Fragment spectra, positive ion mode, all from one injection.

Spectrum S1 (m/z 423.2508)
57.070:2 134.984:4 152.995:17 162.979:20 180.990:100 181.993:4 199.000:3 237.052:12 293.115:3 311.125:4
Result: Tentatively dibutyl 2-dibutoxyphosphorylbutanedioate, CCCCOC(=O)CC(C(=O)OCCCC)P(=O)(OCCCC)OCCCC (C20H39O7P, [M+H]+). Likely class: Organic phosphonic acids and derivatives. Confidence 0.63. Elutes at 4.7 min.
Peak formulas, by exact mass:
  152.995: C3H6O5P+
  162.979: C4H4O5P+
  180.990: C4H6O6P+
  237.052: C8H14O6P+
Possible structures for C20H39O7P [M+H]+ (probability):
  dibutyl 2-dibutoxyphosphorylbutanedioate, CCCCOC(=O)CC(C(=O)OCCCC)P(=O)(OCCCC)OCCCC 0.63
  not listed 0.37

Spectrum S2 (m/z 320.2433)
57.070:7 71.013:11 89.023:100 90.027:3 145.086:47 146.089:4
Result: Tentatively dibutyl 2-butoxybutanedioate, CCCCOC(=O)CC(OCCCC)C(=O)OCCCC (C16H30O5, [M+NH4]+). Confidence 0.55. Elutes at 4.7 min.
Peak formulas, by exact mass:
  57.070: C4H9+
  71.013: C3H3O2+
  89.023: C3H5O3+
  145.086: C7H13O3+
Possible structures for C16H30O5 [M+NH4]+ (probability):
  dibutyl 2-butoxybutanedioate, CCCCOC(=O)CC(OCCCC)C(=O)OCCCC 0.55
  bis(2-methylpropyl) 2-(2-methylpropoxy)butanedioate, CC(C)COC(=O)CC(OCC(C)C)C(=O)OCC(C)C 0.15
  bis(2-methylpropyl) 2-butoxybutanedioate, CCCCOC(CC(=O)OCC(C)C)C(=O)OCC(C)C 0.04
  not listed 0.26

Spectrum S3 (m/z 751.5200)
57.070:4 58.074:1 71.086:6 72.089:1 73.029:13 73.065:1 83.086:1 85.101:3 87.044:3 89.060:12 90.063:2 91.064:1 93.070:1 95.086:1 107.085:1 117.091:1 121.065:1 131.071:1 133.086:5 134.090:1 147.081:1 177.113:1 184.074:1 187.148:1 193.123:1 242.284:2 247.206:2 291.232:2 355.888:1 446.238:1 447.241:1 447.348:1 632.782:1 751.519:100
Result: Ion C37H76NaO13+, likely [M+Na]+ of C37H76O13; structure open. Another ion of the same compound would help confirm this. Confidence 0.74. Elutes at 4.7 min.
Peak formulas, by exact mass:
  57.070: C4H9+
  71.086: C5H11+
  73.029: C3H5O2+
  83.086: C6H11+
  85.101: C6H13+
  87.044: C4H7O2+
  89.060: C4H9O2+
  93.070: C7H9+
  95.086: C7H11+
  107.085: C8H11+
  121.065: C8H9O+
  131.071: C6H11O3+
  133.086: C6H13O3+
  147.081: C10H11O+
  177.113: C8H17O4+
  247.206: C17H27O+
  291.232: C19H31O2+
  447.241: C18H39O12+
  751.519: C37H76NaO13+ precursor

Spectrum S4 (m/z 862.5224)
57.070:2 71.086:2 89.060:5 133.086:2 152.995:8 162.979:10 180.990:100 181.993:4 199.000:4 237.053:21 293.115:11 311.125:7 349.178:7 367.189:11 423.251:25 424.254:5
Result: Tentatively dibutyl 2-dibutoxyphosphorylbutanedioate, CCCCOC(=O)CC(C(=O)OCCCC)P(=O)(OCCCC)OCCCC (C20H39O7P, [2M+NH4]+). Another ion of the same compound would help confirm this. Confidence 0.57. Elutes at 4.7 min.
Peak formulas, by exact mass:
  89.060: C4H9O2+
  152.995: C3H6O5P+
  162.979: C4H4O5P+
  180.990: C4H6O6P+
  199.000: C4H8O7P+
  237.053: C8H14O6P+
  293.115: C12H22O6P+
  311.125: C12H24O7P+

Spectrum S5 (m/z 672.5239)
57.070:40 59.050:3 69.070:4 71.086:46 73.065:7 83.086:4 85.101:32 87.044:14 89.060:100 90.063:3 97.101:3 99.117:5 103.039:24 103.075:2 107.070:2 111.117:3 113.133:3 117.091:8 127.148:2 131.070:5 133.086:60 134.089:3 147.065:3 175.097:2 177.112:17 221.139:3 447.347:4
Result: [M+NH4]+ of C34H70O11; a weak lead is CCCCCCCCCCCCCCOCCOCCOCCOCCOCCOCCOCCOCCOCCOCCO or something close to it. Confidence 0.58. Elutes at 4.7 min.
Peak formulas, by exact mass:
  57.070: C4H9+
  69.070: C5H9+
  71.086: C5H11+
  73.065: C4H9O+
  83.086: C6H11+
  85.101: C6H13+
  87.044: C4H7O2+
  89.060: C4H9O2+
  99.117: C7H15+
  103.039: C4H7O3+
  117.091: C6H13O2+
  131.070: C6H11O3+
  133.086: C6H13O3+
  177.112: C8H17O4+
Possible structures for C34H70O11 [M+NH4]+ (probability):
  CCCCCCCCCCCCCCOCCOCCOCCOCCOCCOCCOCCOCCOCCOCCO 0.58
  not listed 0.42

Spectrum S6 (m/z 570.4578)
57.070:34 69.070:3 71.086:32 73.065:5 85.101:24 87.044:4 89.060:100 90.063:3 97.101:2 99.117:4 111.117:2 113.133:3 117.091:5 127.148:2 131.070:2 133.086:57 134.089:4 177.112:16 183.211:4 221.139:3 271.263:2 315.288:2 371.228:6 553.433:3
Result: [M+NH4]+ of C29H60O9; a weak lead is CCCCCCCCCCCCCOCCOCCOCCOCCOCCOCCOCCOCCO or something close to it. Likely class: Organooxygen compounds. Confidence 0.54. Elutes at 4.7 min.
Peak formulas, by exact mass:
  57.070: C4H9+
  71.086: C5H11+
  73.065: C4H9O+
  85.101: C6H13+
  87.044: C4H7O2+
  89.060: C4H9O2+
  99.117: C7H15+
  117.091: C6H13O2+
  133.086: C6H13O3+
  177.112: C8H17O4+
  371.228: C16H35O9+
Possible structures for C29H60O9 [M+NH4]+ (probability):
  CCCCCCCCCCCCCOCCOCCOCCOCCOCCOCCOCCOCCO 0.54
  CC(C)CCCCCCCCCCOCCOCCOCCOCCOCCOCCOCCOCCO 0.05
  CCCCCCCCCCCC(C)OCCOCCOCCOCCOCCOCCOCCOCCO 0.04
  not listed 0.37

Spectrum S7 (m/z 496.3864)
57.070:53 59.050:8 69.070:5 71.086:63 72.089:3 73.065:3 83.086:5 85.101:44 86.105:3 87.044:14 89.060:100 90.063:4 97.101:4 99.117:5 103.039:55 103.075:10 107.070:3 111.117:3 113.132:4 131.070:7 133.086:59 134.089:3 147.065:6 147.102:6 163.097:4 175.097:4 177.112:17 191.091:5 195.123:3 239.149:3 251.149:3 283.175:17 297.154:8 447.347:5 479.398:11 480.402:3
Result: [M+NH4]+ of C25H50O8; a weak lead is CCCCCCCCCCCCCOCCOCCOCCOCCOCCOCC(=O)O or something close to it. Likely class: Carboxylic acids and derivatives. A better scan would help confirm this. Confidence 0.50. Elutes at 4.7 min.
Peak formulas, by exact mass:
  57.070: C4H9+
  59.050: C3H7O+
  69.070: C5H9+
  71.086: C5H11+
  83.086: C6H11+
  85.101: C6H13+
  87.044: C4H7O2+
  89.060: C4H9O2+
  99.117: C7H15+
  103.039: C4H7O3+
  103.075: C5H11O2+
  131.070: C6H11O3+
  133.086: C6H13O3+
  147.065: C6H11O4+
  147.102: C7H15O3+
  177.112: C8H17O4+
  191.091: C8H15O5+
  283.175: C12H27O7+
  297.154: C12H25O8+
Possible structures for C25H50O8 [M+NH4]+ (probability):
  CCCCCCCCCCCCCOCCOCCOCCOCCOCCOCC(=O)O 0.50
  not listed 0.50

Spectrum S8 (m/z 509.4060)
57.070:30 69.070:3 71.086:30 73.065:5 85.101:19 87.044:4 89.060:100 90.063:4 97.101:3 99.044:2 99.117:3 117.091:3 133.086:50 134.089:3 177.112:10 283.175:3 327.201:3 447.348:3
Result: Tentative composition C27H57O8+. Another ion of the same compound would help confirm this. Confidence 0.80. Elutes at 4.8 min.
Peak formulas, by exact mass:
  57.070: C4H9+
  71.086: C5H11+
  73.065: C4H9O+
  85.101: C6H13+
  87.044: C4H7O2+

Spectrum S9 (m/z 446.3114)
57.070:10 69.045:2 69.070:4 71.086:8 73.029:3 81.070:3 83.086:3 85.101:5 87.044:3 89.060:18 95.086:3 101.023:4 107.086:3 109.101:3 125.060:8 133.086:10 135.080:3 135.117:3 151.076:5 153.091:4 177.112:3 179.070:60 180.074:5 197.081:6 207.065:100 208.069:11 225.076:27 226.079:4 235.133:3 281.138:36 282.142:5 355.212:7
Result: Ion C23H44NO7+, likely [M+NH4]+ of C23H40O7; structure open. Confidence 0.77. Elutes at 4.8 min.
Peak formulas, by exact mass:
  57.070: C4H9+
  71.086: C5H11+
  85.101: C6H13+
  89.060: C4H9O2+
  101.023: C4H5O3+
  125.060: C7H9O2+
  133.086: C6H13O3+
  151.076: C9H11O2+
  179.070: C10H11O3+
  197.081: C10H13O4+
  207.065: C11H11O4+
  225.076: C11H13O5+

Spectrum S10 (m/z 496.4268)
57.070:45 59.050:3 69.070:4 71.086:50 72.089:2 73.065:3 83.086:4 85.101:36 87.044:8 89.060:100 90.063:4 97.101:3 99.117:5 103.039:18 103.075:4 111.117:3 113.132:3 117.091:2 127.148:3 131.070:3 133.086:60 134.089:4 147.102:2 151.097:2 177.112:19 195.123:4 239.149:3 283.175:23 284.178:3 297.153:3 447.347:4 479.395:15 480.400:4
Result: By mass alone: 103.039 C4H7O3+, 89.060 C4H9O2+, 87.044 C4H7O2+, 85.101 C6H13+, 71.086 C5H11+, 57.070 C4H9+. Often a marker: 89.060 (polyethylene glycol unit); isomers are possible. Elutes at 4.8 min.

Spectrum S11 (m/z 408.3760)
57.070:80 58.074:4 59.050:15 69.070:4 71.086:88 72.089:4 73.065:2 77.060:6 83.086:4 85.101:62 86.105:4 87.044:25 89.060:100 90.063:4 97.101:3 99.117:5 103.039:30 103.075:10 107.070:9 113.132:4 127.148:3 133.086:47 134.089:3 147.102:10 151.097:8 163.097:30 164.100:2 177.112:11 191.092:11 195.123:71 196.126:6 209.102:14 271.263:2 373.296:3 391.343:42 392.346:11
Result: By mass alone: 107.070 C4H11O3+, 103.039 C4H7O3+, 99.117 C7H15+, 89.060 C4H9O2+, 87.044 C4H7O2+, 85.101 C6H13+, 77.060 C3H9O2+, 71.086 C5H11+, 59.050 C3H7O+, 57.070 C4H9+. Often a marker: 89.060 (polyethylene glycol unit); isomers are possible. Elutes at 4.8 min.

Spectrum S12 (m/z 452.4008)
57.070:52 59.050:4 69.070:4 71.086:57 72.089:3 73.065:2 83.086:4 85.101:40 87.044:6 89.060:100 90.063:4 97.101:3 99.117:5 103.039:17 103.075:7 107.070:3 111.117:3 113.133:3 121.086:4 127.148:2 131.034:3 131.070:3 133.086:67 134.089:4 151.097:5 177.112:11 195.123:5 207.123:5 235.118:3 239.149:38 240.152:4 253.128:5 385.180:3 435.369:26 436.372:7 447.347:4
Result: By mass alone: 103.039 C4H7O3+, 89.060 C4H9O2+, 87.044 C4H7O2+, 85.101 C6H13+, 71.086 C5H11+, 57.070 C4H9+. Often a marker: 89.060 (polyethylene glycol unit); isomers are possible. Elutes at 4.8 min.

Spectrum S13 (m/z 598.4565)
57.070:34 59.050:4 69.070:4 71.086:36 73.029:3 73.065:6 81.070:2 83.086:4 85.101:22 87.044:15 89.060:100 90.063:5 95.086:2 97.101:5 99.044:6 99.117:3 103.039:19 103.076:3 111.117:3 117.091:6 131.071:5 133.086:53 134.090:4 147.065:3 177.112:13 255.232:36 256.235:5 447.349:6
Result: [M+NH4]+ of C30H60O10; a weak lead is CCCCCCCCCCCCCC(=O)OCCOCCOCCOCCOCCOCCOCCOCCO or something close to it. A better scan would help confirm this. Confidence 0.57. Elutes at 4.8 min.
Peak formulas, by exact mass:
  57.070: C4H9+
  59.050: C3H7O+
  71.086: C5H11+
  73.065: C4H9O+
  85.101: C6H13+
  87.044: C4H7O2+
  89.060: C4H9O2+
  97.101: C7H13+
  99.044: C5H7O2+
  103.039: C4H7O3+
  117.091: C6H13O2+
  131.071: C6H11O3+
  133.086: C6H13O3+
  177.112: C8H17O4+
  255.232: C16H31O2+
Possible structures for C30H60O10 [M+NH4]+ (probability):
  CCCCCCCCCCCCCC(=O)OCCOCCOCCOCCOCCOCCOCCOCCO 0.57
  not listed 0.43

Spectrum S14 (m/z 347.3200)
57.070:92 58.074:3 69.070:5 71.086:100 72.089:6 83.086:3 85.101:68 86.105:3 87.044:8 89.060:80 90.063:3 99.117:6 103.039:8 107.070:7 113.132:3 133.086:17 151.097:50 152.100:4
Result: By mass alone: 107.070 C4H11O3+, 103.039 C4H7O3+, 99.117 C7H15+, 89.060 C4H9O2+, 87.044 C4H7O2+, 85.101 C6H13+, 71.086 C5H11+, 57.070 C4H9+. Often a marker: 89.060 (polyethylene glycol unit); isomers are possible. Elutes at 4.8 min.

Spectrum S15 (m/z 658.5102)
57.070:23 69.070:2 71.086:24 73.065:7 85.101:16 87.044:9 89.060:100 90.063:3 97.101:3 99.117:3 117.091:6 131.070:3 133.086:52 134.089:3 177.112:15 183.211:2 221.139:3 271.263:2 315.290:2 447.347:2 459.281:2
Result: [M+NH4]+ of C33H68O11; a weak lead is C13-Alcohol-10-ethoxylate, CCCCCCCCCCCCCOCCOCCOCCOCCOCCOCCOCCOCCOCCOCCO or something close to it. Confidence 0.53. Elutes at 4.8 min.
Peak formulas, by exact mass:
  57.070: C4H9+
  71.086: C5H11+
  73.065: C4H9O+
  85.101: C6H13+
  87.044: C4H7O2+
  89.060: C4H9O2+
  117.091: C6H13O2+
  133.086: C6H13O3+
  177.112: C8H17O4+
Possible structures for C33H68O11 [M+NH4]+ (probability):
  C13-Alcohol-10-ethoxylate, CCCCCCCCCCCCCOCCOCCOCCOCCOCCOCCOCCOCCOCCOCCO 0.38
  CC(C)CCCCCCCCCCOCCOCCOCCOCCOCCOCCOCCOCCOCCOCCO 0.04
  not listed 0.58

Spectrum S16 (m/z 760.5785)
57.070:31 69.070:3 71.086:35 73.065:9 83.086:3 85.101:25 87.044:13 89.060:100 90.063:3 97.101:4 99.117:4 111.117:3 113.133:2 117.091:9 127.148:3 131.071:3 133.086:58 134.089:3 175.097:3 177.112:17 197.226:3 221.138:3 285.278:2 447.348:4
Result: [M+NH4]+ of C38H78O13; a weak lead is CCCCCCCCCCCCCCOCCOCCOCCOCCOCCOCCOCCOCCOCCOCCOCCOCCO or something close to it. Confidence 0.53. Elutes at 4.9 min.
Peak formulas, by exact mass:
  57.070: C4H9+
  71.086: C5H11+
  73.065: C4H9O+
  85.101: C6H13+
  87.044: C4H7O2+
  89.060: C4H9O2+
  117.091: C6H13O2+
  133.086: C6H13O3+
  177.112: C8H17O4+
Possible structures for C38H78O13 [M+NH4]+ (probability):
  CCCCCCCCCCCCCCOCCOCCOCCOCCOCCOCCOCCOCCOCCOCCOCCOCCO 0.53
  not listed 0.47

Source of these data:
Source: Homo sapiens
MS platform: Q Exactive
Study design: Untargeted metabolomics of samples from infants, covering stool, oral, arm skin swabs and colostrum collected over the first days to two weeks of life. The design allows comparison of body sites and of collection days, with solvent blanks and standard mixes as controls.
Extract: ethanol-water (9:1)
Material: oral cavity swab
Method: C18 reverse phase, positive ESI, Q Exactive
Tags: SEED, untargeted metabolomics, fecal
